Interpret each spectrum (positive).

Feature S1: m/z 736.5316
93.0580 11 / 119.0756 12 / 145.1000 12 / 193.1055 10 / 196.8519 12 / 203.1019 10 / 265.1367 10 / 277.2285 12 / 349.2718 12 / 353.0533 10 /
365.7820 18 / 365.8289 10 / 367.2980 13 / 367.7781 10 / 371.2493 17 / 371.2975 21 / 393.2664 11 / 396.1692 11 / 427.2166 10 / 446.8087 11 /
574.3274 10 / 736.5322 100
The ion is C40H75NNaO9+. This ion alone may not settle the call. Eluted at 9.4 min.

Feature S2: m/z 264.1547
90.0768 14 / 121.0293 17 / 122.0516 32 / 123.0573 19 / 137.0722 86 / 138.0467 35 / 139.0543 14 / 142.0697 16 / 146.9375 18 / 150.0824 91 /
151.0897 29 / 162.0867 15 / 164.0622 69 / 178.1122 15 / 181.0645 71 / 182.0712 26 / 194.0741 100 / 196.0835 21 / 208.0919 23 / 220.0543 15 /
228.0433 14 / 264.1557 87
Losses from the precursor: C4H8 to 208.0919. Eluted at 3.5 min.

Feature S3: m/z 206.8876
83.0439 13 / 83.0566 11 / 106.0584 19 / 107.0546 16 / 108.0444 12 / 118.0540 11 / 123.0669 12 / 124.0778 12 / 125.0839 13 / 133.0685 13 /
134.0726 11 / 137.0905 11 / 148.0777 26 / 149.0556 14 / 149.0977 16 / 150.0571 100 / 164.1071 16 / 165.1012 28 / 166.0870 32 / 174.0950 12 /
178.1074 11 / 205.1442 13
Not annotated. Eluted at 12.8 min.

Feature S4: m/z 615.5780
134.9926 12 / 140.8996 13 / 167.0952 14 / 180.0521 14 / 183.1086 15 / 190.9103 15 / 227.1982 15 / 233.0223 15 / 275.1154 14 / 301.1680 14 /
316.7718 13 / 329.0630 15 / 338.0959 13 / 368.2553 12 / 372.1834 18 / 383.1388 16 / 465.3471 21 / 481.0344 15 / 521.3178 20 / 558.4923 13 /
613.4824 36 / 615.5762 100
Ion formula probably C38H76N2NaO2+. This ion alone may not settle the call. Much of the strong signal is not assigned to this ion. Eluted at 10.5 min.

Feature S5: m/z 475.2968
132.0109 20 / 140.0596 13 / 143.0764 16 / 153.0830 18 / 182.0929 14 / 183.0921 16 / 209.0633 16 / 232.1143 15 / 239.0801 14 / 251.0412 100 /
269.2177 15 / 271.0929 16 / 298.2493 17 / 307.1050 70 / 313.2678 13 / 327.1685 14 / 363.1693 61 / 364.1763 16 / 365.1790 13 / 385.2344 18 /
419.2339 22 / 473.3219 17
Ion formula probably C28H44O4P+. This scan alone may not settle the call. Much of the strong signal is not assigned to this ion. Eluted at 8.3 min.

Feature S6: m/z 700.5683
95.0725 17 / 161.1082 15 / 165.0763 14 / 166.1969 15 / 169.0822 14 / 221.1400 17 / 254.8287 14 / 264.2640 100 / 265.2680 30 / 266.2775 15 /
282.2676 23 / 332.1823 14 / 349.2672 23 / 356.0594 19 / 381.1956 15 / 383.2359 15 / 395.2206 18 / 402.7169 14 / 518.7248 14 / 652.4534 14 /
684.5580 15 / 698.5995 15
Ion formula probably C40H78NO8+. This scan alone may not settle the call. Much of the strong signal is not assigned to this ion. Eluted at 10.0 min.

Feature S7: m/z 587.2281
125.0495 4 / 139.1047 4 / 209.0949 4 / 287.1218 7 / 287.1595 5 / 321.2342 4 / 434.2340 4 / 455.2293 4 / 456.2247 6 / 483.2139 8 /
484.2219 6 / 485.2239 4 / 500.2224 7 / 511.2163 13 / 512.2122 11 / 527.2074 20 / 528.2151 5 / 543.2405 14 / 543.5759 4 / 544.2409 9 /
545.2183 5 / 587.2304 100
Losses from the precursor: C2H2O to 545.2183, CO2 to 543.2405, C2H4O2 to 527.2074. Eluted at 8.3 min.

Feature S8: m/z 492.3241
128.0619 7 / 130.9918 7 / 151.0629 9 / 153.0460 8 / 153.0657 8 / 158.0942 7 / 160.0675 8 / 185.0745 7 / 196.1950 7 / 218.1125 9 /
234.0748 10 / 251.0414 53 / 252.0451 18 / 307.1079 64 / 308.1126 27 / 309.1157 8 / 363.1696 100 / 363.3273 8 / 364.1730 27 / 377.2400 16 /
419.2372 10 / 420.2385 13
Ion formula probably C30H42N3O3+. This scan alone may not settle the call. Eluted at 8.3 min.
Peak formulas, by exact mass: 153.0657 C7H9N2O2+; 307.1079 C18H15N2O3+; 363.1696 C22H23N2O3+; 420.2385 C26H32N2O3+•

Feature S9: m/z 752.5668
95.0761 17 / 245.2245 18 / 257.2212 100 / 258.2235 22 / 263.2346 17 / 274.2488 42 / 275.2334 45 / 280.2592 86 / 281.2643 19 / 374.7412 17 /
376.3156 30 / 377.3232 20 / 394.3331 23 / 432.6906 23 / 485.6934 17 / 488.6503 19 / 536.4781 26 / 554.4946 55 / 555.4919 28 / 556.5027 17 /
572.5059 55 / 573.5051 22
Losses from the precursor: C6H12O6 to 572.5059. Eluted at 9.7 min.

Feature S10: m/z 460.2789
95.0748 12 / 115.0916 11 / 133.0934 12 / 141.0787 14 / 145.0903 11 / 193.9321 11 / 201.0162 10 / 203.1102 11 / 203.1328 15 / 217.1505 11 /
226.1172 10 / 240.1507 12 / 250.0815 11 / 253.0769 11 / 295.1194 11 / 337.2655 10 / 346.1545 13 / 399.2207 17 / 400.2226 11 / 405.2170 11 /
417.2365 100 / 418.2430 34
A weak lead: LPE O-16:1, C21H44NO6P, [M+Na]+. Eluted at 6.0 min.

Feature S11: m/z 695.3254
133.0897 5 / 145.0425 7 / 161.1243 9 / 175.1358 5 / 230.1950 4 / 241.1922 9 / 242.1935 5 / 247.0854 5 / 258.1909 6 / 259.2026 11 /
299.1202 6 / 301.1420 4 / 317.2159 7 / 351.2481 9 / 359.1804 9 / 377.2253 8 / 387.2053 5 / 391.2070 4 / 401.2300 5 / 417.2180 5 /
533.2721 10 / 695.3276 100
Ion formula probably C33H52NaO14+. This scan alone may not settle the call. Eluted at 5.4 min.

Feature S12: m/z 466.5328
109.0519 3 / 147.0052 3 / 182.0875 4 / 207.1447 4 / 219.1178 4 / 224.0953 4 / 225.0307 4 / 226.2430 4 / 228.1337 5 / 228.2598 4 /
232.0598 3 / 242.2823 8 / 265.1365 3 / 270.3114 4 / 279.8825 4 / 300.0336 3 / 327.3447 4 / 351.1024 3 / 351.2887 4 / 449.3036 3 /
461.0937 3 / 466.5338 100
Ion formula probably C32H68N+. This scan alone may not settle the call. Eluted at 9.3 min.

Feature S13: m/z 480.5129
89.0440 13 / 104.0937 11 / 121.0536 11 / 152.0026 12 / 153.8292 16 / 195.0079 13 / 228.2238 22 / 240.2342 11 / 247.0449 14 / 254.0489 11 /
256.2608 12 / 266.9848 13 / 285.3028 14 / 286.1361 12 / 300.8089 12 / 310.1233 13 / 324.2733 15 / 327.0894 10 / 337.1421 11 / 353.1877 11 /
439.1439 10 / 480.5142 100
Ion formula probably C32H66NO+. This scan alone may not settle the call. Much of the strong signal is not assigned to this ion. Eluted at 9.8 min.

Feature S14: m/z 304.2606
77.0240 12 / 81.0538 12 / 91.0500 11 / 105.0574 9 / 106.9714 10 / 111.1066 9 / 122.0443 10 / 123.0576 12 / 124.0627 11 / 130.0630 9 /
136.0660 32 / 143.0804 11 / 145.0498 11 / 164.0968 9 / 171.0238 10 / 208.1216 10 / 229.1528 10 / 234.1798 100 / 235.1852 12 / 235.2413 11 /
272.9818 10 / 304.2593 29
Fragments with one fitting formula: 77.0240 C2H5O3+. Eluted at 5.4 min.

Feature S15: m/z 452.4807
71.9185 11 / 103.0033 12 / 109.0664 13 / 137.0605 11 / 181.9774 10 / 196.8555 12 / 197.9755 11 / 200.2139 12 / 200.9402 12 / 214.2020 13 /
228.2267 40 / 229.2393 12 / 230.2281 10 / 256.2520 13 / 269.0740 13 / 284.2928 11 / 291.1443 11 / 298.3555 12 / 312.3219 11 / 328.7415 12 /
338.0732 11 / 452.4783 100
Fragments with one fitting formula: 137.0605 C8H9O2+, 103.0033 C3H3O4+. Eluted at 11.9 min.

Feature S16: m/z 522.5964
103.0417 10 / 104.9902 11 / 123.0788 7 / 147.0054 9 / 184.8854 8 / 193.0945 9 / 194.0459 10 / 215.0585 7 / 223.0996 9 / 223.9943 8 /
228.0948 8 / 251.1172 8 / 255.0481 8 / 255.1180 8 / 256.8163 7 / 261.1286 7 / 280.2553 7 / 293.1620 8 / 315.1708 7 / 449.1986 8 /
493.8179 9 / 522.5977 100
Ion formula probably C36H76N+. Eluted at 11.0 min.

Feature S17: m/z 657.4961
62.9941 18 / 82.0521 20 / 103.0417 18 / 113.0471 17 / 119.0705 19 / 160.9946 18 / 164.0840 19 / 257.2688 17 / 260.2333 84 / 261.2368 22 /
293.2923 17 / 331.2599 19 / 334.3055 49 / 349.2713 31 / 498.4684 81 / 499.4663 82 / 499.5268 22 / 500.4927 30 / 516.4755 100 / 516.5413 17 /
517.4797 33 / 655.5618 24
A weak lead: PE-Cer 34:3;O2, C36H69N2O6P, [M+H]+. Eluted at 9.1 min.
Peak formulas, by exact mass: 119.0705 C5H11O3+; 498.4684 C34H60NO+; 516.4755 C34H62NO2+

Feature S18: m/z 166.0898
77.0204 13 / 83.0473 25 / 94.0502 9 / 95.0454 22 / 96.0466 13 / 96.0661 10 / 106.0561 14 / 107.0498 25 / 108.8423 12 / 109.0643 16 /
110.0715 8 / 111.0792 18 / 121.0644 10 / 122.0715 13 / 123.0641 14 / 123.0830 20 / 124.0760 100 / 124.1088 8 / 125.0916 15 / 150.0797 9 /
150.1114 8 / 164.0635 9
Unknown. Eluted at 10.9 min.

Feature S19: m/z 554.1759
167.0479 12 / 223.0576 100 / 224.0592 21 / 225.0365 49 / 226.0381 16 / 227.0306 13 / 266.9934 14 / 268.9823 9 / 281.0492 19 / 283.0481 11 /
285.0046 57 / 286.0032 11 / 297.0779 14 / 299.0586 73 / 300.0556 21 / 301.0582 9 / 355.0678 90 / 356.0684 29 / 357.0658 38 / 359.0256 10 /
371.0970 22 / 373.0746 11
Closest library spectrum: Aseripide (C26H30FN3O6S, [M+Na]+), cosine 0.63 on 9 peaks; too weak to name it. Eluted at 8.2 min.

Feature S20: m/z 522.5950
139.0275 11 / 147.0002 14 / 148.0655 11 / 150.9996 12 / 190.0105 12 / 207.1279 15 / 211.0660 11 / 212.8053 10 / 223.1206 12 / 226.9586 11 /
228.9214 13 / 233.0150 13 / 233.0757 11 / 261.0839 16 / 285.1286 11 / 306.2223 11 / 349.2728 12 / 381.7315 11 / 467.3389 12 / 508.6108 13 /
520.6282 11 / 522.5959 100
Ion formula probably C36H76N+. This scan alone may not settle the call. Much of the strong signal is not assigned to this ion. Eluted at 10.5 min.

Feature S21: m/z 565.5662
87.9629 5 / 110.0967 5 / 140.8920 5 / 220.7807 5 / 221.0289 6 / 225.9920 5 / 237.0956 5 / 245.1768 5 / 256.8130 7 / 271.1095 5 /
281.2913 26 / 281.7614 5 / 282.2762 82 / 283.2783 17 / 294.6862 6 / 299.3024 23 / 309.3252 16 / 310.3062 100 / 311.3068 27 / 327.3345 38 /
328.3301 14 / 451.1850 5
The ion is C36H73N2O2+. This scan alone may not settle the call. Much of the strong signal is not assigned to this ion. Eluted at 10.5 min.

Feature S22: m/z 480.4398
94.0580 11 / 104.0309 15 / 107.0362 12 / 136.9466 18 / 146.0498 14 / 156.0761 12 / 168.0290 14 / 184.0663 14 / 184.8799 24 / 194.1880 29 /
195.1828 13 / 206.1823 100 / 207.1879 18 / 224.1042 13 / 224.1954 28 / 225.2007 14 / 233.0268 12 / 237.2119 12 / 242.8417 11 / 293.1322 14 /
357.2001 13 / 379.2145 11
Ion formula probably C30H58NO3+. Much of the strong signal is not assigned to this ion. Eluted at 9.2 min.

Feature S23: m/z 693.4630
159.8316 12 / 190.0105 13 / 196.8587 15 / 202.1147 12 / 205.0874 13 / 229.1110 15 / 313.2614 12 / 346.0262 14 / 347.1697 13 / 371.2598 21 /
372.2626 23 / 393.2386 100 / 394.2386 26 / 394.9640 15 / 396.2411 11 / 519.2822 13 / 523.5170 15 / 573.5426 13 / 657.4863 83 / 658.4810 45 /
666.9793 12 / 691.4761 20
Losses from the precursor: HCl to 657.4863. Eluted at 11.2 min.

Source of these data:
Species named by the depositors: Porites
Instrument: maXis
Sample: method: maXis QTOF
Title: Coral Interface Metabolomics
